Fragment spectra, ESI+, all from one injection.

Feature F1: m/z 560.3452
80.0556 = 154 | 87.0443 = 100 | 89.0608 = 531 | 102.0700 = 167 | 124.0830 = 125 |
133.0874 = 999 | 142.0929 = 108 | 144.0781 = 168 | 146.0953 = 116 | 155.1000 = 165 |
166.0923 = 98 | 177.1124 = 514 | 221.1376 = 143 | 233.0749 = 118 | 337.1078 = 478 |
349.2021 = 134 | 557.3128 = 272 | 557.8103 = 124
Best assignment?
Fragments with one fitting formula: 89.0608 C4H9O2+, 87.0443 C4H7O2+. Observed at 4.0 min.

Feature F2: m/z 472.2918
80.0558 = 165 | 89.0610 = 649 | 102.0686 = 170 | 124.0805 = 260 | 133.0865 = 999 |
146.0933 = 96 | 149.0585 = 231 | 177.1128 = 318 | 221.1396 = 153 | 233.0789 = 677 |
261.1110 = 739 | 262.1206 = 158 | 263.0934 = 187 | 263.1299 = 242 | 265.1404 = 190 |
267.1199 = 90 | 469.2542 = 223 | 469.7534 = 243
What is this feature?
Tentative composition C24H42NO8+. This scan alone may not settle the call. (p = 0.77). Observed at 3.9 min.
Peaks: 89.0610 = C4H9O2+; 133.0865 = C6H13O3+; 149.0585 = C9H9O2+; 177.1128 = C8H17O4+; 221.1396 = C10H21O5+; 233.0789 = C13H13O4+; 267.1199 = C14H19O5+

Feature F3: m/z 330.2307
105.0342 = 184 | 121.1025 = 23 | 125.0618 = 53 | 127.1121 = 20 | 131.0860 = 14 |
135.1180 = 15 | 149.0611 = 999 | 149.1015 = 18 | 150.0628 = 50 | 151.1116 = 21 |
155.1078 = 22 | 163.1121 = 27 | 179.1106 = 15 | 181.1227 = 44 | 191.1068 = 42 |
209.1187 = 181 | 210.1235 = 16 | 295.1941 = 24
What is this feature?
Likely formula C17H28O5 ([M+NH4]+, ion C17H32NO5+). This scan alone may not settle the call. (p = 0.76). Observed at 4.3 min.
Peaks: 105.0342 = C7H5O+; 149.0611 = C9H9O2+; 181.1227 = C11H17O2+

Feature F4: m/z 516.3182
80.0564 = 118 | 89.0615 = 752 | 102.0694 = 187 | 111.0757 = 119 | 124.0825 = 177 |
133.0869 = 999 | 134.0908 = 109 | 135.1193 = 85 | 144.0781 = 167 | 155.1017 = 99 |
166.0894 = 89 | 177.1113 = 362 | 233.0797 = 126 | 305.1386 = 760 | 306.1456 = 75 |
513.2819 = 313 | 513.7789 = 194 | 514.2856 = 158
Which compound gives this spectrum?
Tentative composition C26H46NO9+. This scan alone may not settle the call. (p = 0.72). Observed at 3.9 min.
Peaks: 89.0615 = C4H9O2+; 133.0869 = C6H13O3+; 177.1113 = C8H17O4+; 233.0797 = C13H13O4+

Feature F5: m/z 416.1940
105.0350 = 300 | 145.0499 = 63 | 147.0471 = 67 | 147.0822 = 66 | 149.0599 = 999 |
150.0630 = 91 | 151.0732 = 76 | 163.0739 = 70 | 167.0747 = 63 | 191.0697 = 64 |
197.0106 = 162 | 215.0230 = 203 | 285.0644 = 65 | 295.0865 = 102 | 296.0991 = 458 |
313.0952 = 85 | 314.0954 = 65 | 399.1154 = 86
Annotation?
Tentative composition C19H30NO9+. (p = 0.73). Observed at 4.5 min.
Peaks: 105.0350 = C7H5O+; 145.0499 = C6H9O4+; 147.0822 = C10H11O+; 149.0599 = C9H9O2+; 163.0739 = C10H11O2+; 191.0697 = C11H11O3+; 296.0991 = C10H18NO9+

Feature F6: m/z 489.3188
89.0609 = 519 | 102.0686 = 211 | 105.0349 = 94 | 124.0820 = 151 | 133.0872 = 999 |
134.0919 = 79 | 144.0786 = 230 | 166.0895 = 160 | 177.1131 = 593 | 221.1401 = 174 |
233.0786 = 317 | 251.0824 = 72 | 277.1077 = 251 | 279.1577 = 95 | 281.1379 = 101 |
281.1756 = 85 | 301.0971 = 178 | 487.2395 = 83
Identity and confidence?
Fragments with one fitting formula: 89.0609 C4H9O2+. Observed at 3.9 min.

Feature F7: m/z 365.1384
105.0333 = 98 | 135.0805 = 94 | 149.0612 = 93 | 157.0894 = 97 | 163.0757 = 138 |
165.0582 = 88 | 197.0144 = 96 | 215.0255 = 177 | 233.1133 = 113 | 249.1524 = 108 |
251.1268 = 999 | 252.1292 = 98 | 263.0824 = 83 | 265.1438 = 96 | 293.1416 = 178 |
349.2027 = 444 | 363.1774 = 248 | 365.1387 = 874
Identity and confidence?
[M+Na]+ of C20H22O5; a weak lead is Di(propylene glycol) dibenzoate, CC(COCC(C)OC(=O)c1ccccc1)OC(=O)c1ccccc1 or something close to it. This scan alone may not settle the call. (p = 0.55). Observed at 3.8 min.
Possible structures for C20H22O5 [M+Na]+ (probability): 0.10 Di(propylene glycol) dibenzoate, CC(COCC(C)OC(=O)c1ccccc1)OC(=O)c1ccccc1; 0.05 3-(3-benzoyloxypropoxy)propyl benzoate, O=C(OCCCOCCCOC(=O)c1ccccc1)c1ccccc1; 0.04 2-(2-benzoyloxypropoxy)propyl benzoate, CC(COC(=O)c1ccccc1)OCC(C)OC(=O)c1ccccc1; 0.03 [2-(benzoyloxymethyl)-2-(hydroxymethyl)butyl] benzoate, CCC(CO)(COC(=O)c1ccccc1)COC(=O)c1ccccc1; 0.78 not listed
Peaks: 105.0333 = C7H5O+; 135.0805 = C9H11O+; 149.0612 = C9H9O2+; 163.0757 = C10H11O2+; 233.1133 = C12H18NaO3+; 293.1416 = C16H21O5+ loss of C4HNa; 365.1387 = precursor

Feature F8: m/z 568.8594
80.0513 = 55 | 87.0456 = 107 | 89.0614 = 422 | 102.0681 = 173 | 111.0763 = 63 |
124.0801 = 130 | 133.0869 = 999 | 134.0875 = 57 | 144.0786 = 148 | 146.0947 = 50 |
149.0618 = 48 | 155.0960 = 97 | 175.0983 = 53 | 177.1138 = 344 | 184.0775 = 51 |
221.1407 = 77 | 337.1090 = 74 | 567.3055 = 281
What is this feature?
Fragments with one fitting formula: 89.0614 C4H9O2+, 87.0456 C4H7O2+, 80.0513 C5H6N+. Observed at 4.0 min.

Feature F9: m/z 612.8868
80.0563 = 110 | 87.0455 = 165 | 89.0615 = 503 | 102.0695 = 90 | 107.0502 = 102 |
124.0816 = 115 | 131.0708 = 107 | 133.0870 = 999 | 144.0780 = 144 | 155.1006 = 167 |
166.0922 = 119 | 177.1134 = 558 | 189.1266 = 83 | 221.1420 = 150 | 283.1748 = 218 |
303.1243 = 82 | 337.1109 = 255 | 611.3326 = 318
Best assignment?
Fragments with one fitting formula: 89.0615 C4H9O2+, 87.0455 C4H7O2+. Observed at 4.1 min.

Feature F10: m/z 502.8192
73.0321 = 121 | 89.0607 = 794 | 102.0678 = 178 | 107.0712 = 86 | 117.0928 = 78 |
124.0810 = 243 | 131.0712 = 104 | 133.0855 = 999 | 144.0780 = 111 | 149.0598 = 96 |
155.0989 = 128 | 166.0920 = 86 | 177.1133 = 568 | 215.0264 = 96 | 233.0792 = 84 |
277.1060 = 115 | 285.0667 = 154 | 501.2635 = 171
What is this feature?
Fragments with one fitting formula: 117.0928 C6H13O2+, 89.0607 C4H9O2+. Observed at 3.9 min.

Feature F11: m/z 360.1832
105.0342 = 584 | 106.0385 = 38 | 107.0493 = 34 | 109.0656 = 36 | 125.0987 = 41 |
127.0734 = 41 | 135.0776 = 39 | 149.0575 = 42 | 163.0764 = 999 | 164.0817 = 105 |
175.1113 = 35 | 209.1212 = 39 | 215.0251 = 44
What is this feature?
[M+NH4]+ of C20H22O5; best candidate, uncertain: Di(propylene glycol) dibenzoate, CC(COCC(C)OC(=O)c1ccccc1)OC(=O)c1ccccc1. Likely class: Benzene and substituted derivatives. (p = 0.62). Observed at 4.3 min.
Possible structures for C20H22O5 [M+NH4]+ (probability): 0.62 Di(propylene glycol) dibenzoate, CC(COCC(C)OC(=O)c1ccccc1)OC(=O)c1ccccc1; 0.14 2-(2-benzoyloxypropoxy)propyl benzoate, CC(COC(=O)c1ccccc1)OCC(C)OC(=O)c1ccccc1; 0.06 2-(1-benzoyloxypropan-2-yloxy)propyl benzoate, CC(COC(=O)c1ccccc1)OC(C)COC(=O)c1ccccc1; 0.04 3-(3-benzoyloxypropoxy)propyl benzoate, O=C(OCCCOCCCOC(=O)c1ccccc1)c1ccccc1; 0.14 not listed
Peaks: 105.0342 = C7H5O+; 163.0764 = C10H11O2+

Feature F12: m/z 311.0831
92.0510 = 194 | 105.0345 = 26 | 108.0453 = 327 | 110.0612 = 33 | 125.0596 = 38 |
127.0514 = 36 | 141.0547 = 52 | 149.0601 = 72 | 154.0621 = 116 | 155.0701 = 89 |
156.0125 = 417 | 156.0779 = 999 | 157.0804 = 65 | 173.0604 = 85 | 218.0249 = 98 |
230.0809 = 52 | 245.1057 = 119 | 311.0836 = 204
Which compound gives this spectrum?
[M+H]+ of C12H14N4O4S, probably Sulfadimethoxine, COc1cc(NS(=O)(=O)c2ccc(N)cc2)nc(OC)n1. Likely class: Benzene and substituted derivatives. (p = 0.79). Observed at 3.9 min.
Possible structures for C12H14N4O4S [M+H]+ (probability): 0.79 Sulfadimethoxine, COc1cc(NS(=O)(=O)c2ccc(N)cc2)nc(OC)n1; 0.09 sulphamoprine, COc1cc(OC)nc(NS(=O)(=O)c2ccc(N)cc2)n1; 0.05 Sulfadoxine, COc1ncnc(NS(=O)(=O)c2ccc(N)cc2)c1OC; 0.07 not listed
Peaks: 108.0453 = C6H6NO+; 141.0547 = C7H9O3+; 149.0601 = C9H9O2+; 154.0621 = C6H8N3O2+ (piece *Nc1cc(OC)nc(OC)n1); 155.0701 = C8H11O3+; 156.0125 = C6H6NO2S+ (piece *S(=O)(=O)c1ccc(N)cc1); 156.0779 = C6H10N3O2+ (piece *Nc1cc(OC)nc(OC)n1); 245.1057 = C12H13N4O2+ loss of H2O2S; 311.0836 = precursor

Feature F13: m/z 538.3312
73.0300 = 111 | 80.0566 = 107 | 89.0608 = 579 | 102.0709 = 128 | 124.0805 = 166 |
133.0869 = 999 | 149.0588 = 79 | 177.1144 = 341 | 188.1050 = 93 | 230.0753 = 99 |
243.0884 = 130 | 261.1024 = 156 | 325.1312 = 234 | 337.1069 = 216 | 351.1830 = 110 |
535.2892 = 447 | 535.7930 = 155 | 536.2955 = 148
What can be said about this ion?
Fragments with one fitting formula: 89.0608 C4H9O2+, 73.0300 C3H5O2+. Observed at 4.0 min.

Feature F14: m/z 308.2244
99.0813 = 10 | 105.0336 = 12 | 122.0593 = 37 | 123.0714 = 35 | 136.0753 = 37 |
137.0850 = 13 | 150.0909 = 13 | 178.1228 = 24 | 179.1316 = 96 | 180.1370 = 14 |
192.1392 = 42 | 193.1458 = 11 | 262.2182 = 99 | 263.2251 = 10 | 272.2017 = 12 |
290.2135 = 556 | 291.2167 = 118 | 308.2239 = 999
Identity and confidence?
Likely formula C18H29NO3 ([M+H]+, ion C18H30NO3+). This scan alone may not settle the call. (p = 0.85). Observed at 4.2 min.
Peaks: 122.0593 = C7H8NO+; 136.0753 = C8H10NO+; 178.1228 = C11H16NO+; 192.1392 = C12H18NO+; 262.2182 = C17H28NO+ loss of CH2O2; 290.2135 = C18H28NO2+ loss of H2O; 308.2239 = precursor

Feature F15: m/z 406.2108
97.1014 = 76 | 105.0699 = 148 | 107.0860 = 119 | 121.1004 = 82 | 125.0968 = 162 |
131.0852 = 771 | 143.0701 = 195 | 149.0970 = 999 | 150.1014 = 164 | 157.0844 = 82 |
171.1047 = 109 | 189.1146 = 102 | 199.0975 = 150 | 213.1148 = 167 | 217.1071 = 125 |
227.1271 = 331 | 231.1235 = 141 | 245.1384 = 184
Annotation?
Tentative composition C18H32NO9+. This scan alone may not settle the call. (p = 0.70). Observed at 4.4 min.
Peaks: 97.1014 = C7H13+; 105.0699 = C8H9+; 107.0860 = C8H11+; 121.1004 = C9H13+; 125.0968 = C8H13O+; 131.0852 = C10H11+; 143.0701 = C7H11O3+; 149.0970 = C10H13O+; 157.0844 = C8H13O3+; 199.0975 = C10H15O4+; 217.1071 = C10H17O5+; 227.1271 = C12H19O4+; 231.1235 = C11H19O5+; 245.1384 = C12H21O5+

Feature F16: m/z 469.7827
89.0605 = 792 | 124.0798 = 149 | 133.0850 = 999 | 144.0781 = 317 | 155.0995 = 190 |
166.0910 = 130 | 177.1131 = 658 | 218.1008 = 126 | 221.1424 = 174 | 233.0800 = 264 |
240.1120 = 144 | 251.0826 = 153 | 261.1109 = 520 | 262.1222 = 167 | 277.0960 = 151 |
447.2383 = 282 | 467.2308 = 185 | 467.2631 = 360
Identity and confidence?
Fragments with one fitting formula: 89.0605 C4H9O2+. Observed at 3.8 min.

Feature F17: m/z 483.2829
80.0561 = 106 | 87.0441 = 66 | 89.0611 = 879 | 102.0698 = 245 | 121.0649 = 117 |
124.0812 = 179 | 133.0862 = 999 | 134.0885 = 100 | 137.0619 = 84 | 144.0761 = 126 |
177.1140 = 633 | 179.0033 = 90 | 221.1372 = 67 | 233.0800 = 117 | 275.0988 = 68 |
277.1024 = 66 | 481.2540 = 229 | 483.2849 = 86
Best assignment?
Fragments with one fitting formula: 89.0611 C4H9O2+, 87.0441 C4H7O2+. Observed at 3.9 min.

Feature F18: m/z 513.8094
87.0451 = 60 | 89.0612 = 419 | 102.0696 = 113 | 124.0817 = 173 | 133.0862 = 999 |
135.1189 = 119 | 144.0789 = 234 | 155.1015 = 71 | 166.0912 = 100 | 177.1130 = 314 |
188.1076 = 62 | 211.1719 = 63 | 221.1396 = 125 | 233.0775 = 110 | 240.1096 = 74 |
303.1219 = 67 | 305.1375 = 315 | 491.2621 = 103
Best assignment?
Fragments with one fitting formula: 89.0612 C4H9O2+, 87.0451 C4H7O2+. Observed at 3.9 min.

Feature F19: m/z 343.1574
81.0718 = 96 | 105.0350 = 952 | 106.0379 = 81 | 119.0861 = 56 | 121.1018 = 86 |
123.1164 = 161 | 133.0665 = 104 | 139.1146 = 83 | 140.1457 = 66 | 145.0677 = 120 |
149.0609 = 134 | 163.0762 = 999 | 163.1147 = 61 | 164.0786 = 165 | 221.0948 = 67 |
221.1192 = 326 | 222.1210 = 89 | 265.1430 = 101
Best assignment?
[M+H]+ of C20H22O5; probably Di(propylene glycol) dibenzoate, CC(COCC(C)OC(=O)c1ccccc1)OC(=O)c1ccccc1 or a near isomer. This scan alone may not settle the call. (p = 0.71). Observed at 4.1 min.
Possible structures for C20H22O5 [M+H]+ (probability): 0.35 Di(propylene glycol) dibenzoate, CC(COCC(C)OC(=O)c1ccccc1)OC(=O)c1ccccc1; 0.20 3-(3-benzoyloxypropoxy)propyl benzoate, O=C(OCCCOCCCOC(=O)c1ccccc1)c1ccccc1; 0.10 2-(2-benzoyloxypropoxy)propyl benzoate, CC(COC(=O)c1ccccc1)OCC(C)OC(=O)c1ccccc1; 0.05 2-(1-benzoyloxypropan-2-yloxy)propyl benzoate, CC(COC(=O)c1ccccc1)OC(C)COC(=O)c1ccccc1; 0.30 not listed
Peaks: 81.0718 = C6H9+; 105.0350 = C7H5O+; 119.0861 = C9H11+; 121.1018 = C9H13+; 123.1164 = C9H15+; 133.0665 = C9H9O+; 149.0609 = C9H9O2+; 163.0762 = C10H11O2+; 221.0948 = C16H13O+; 221.1192 = C13H17O3+

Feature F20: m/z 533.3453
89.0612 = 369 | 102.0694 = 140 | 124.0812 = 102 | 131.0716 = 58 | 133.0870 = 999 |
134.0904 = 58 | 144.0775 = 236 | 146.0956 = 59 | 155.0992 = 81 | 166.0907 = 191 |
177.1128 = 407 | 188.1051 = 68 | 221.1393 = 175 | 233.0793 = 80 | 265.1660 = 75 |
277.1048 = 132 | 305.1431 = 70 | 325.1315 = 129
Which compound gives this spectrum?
Fragments with one fitting formula: 89.0612 C4H9O2+. Observed at 4.0 min.

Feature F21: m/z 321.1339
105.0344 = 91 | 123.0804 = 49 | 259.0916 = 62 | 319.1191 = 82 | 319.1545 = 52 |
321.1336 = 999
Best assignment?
Tentative composition C17H21O6+. This scan alone may not settle the call. Observed at 4.1 min.

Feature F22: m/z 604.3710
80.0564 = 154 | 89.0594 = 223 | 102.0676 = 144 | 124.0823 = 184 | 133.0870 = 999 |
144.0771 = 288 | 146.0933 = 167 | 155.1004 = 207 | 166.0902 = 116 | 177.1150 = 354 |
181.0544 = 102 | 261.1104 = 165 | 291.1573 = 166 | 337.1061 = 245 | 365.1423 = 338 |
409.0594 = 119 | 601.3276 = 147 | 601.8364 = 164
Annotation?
Fragments with one fitting formula: 89.0594 C4H9O2+. Observed at 4.1 min.

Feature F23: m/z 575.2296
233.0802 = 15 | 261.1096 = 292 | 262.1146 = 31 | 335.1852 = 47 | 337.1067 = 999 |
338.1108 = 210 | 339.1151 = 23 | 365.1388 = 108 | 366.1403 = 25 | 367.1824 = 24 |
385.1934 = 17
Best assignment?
Tentative composition C31H36NaO9+. (p = 0.60). Observed at 4.5 min.

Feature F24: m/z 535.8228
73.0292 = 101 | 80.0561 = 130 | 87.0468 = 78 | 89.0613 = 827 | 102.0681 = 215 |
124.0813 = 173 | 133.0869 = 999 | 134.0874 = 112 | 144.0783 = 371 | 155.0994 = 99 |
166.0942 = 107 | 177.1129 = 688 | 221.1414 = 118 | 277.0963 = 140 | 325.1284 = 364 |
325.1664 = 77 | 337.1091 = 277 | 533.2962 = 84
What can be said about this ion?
Fragments with one fitting formula: 89.0613 C4H9O2+, 73.0292 C3H5O2+. Observed at 4.0 min.

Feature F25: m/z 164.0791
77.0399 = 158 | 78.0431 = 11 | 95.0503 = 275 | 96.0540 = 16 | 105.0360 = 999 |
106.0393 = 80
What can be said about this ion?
The ion is C10H11O2+. What was isolated is the M+1 isotope of that ion. Observed at 4.5 min.

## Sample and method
Organism or sample type: Homo sapiens
MS platform: maXis
Study design: Untargeted metabolomics of late preterm infants sampled at three body sites: skin, oral cavity and stool. The design compares the metabolite profiles of the body sites, with solvent and swab blanks and standard mixes as controls.
Preparation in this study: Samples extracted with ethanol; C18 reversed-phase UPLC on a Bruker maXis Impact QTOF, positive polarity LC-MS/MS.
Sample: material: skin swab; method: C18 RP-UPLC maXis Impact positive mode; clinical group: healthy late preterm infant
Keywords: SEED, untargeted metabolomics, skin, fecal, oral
